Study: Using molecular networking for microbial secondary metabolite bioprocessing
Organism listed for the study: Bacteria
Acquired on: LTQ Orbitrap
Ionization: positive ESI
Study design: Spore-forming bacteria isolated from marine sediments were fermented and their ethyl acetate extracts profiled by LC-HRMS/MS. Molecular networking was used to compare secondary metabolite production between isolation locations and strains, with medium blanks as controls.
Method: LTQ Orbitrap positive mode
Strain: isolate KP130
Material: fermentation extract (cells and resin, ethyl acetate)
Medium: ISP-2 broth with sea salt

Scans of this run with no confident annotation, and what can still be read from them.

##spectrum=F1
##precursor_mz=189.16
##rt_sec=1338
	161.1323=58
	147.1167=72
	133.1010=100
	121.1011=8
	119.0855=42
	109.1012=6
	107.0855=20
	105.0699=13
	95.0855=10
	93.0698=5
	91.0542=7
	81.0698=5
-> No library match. No confident formula. By mass alone: 109.1012 C8H13+, 95.0855 C7H11+.

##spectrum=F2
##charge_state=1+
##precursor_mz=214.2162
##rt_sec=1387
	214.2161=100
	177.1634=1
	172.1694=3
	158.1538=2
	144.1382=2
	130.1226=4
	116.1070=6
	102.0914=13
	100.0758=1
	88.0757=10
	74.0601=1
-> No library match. No confident formula. By mass alone: 172.1694 C10H22NO+, 158.1538 C9H20NO+, 144.1382 C8H18NO+, 130.1226 C7H16NO+, 116.1070 C6H14NO+, 102.0914 C5H12NO+, 100.0758 C5H10NO+, 88.0757 C4H10NO+, 74.0601 C3H8NO+.

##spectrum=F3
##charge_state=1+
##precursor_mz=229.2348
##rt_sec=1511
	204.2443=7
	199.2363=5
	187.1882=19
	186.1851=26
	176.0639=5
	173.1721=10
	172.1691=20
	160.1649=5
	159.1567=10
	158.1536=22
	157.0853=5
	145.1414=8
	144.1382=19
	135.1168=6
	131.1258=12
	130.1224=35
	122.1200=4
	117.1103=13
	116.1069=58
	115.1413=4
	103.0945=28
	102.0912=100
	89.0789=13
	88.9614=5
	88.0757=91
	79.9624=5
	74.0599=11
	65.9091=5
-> Ion C14H30NO+, likely [M+H]+ of C14H29NO; structure open. What was isolated is the M+1 isotope of that ion.

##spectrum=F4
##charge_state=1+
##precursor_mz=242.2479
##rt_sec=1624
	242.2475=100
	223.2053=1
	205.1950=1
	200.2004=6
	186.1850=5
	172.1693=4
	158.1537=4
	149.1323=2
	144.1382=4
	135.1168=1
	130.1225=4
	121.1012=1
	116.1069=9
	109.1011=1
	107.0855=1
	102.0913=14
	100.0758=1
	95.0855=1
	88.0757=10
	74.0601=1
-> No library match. No confident formula. By mass alone: 172.1693 C10H22NO+, 158.1537 C9H20NO+, 144.1382 C8H18NO+, 130.1225 C7H16NO+, 116.1069 C6H14NO+, 102.0913 C5H12NO+, 100.0758 C5H10NO+, 88.0757 C4H10NO+, 74.0601 C3H8NO+.

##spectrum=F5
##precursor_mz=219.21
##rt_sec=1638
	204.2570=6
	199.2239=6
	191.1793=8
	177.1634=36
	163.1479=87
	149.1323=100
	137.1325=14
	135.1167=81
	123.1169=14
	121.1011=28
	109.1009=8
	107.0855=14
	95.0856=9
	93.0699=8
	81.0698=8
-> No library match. No confident formula. By mass alone: 163.1479 C12H19+, 149.1323 C11H17+, 137.1325 C10H17+, 135.1167 C10H15+, 123.1169 C9H15+, 121.1011 C9H13+, 109.1009 C8H13+, 107.0855 C8H11+, 95.0856 C7H11+, 93.0699 C7H9+, 81.0698 C6H9+.

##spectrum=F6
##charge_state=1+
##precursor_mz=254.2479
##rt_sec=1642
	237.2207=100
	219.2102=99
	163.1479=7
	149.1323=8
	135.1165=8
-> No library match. No confident formula.

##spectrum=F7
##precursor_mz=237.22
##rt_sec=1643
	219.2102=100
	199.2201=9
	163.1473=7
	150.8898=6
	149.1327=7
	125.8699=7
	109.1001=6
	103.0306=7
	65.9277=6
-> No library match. No confident formula. By mass alone: 149.1327 C11H17+.

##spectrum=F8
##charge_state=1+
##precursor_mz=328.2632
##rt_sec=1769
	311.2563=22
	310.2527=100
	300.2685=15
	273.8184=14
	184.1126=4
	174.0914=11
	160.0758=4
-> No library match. No confident formula.

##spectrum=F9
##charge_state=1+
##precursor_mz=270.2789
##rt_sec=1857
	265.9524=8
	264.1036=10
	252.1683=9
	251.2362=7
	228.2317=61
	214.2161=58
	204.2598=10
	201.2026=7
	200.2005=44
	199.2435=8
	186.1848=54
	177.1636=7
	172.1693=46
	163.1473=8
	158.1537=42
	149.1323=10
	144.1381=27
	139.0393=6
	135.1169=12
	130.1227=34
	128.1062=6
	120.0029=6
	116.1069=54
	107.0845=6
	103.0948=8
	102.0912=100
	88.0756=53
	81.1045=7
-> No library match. No confident formula. By mass alone: 172.1693 C10H22NO+, 158.1537 C9H20NO+, 144.1381 C8H18NO+, 130.1227 C7H16NO+, 116.1069 C6H14NO+, 102.0912 C5H12NO+, 88.0756 C4H10NO+.

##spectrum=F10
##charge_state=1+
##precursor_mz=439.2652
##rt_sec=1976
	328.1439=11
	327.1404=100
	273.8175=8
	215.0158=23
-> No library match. No confident formula.

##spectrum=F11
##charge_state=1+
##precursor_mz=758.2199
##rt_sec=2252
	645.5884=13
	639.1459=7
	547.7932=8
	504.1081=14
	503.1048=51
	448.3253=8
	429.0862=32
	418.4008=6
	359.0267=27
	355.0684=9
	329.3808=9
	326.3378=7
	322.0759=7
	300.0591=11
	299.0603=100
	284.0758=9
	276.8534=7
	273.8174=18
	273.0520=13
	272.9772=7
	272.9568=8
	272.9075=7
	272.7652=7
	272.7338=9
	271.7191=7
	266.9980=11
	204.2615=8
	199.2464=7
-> Reads as siloxane background ion. A better scan would help confirm this.
